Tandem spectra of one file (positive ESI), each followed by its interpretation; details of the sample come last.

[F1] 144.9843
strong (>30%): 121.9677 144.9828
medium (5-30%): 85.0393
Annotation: Best ion formula, uncertain: C5H2N2NaS+. A better scan would help confirm this. Much of the strong signal is not assigned to this ion. Retention time: 550 s.

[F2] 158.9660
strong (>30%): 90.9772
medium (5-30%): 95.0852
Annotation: Reads as salt cluster ion (C2H2O4Na3+). A better scan would help confirm this. Retention time: 550 s.

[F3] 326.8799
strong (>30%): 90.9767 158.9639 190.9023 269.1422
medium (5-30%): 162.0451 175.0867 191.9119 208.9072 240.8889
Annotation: Likely inorganic or metal-containing ion. A better scan would help confirm this. Retention time: 553 s.

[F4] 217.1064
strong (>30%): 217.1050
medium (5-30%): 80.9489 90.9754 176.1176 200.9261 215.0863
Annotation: Likely inorganic or metal-containing ion. A better scan would help confirm this. Retention time: 555 s.

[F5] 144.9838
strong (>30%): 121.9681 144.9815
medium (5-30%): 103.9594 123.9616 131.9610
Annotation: Best ion formula, uncertain: C5H2N2NaS+. A better scan would help confirm this. Much of the strong signal is not assigned to this ion. Retention time: 555 s.

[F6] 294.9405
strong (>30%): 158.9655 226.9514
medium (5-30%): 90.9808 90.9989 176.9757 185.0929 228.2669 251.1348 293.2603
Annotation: Reads as salt cluster ion (C4O4F6Na3+). Retention time: 559 s.

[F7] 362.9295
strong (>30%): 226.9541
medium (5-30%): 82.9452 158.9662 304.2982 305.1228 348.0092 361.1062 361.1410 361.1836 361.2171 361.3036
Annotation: Likely inorganic or metal-containing ion. A better scan would help confirm this. Retention time: 564 s.

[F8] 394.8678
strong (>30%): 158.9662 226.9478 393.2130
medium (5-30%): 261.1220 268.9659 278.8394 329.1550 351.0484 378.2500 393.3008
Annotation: Likely inorganic or metal-containing ion. Retention time: 571 s.

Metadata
Organism or sample type: Homo sapiens
MS platform: maXis
Extract: ethanol-water 1:1
Clinical group: healthy
Material: facial skin swab
Method: C18 reverse phase, ESI positive, maXis
Title: Shiseido skin samples
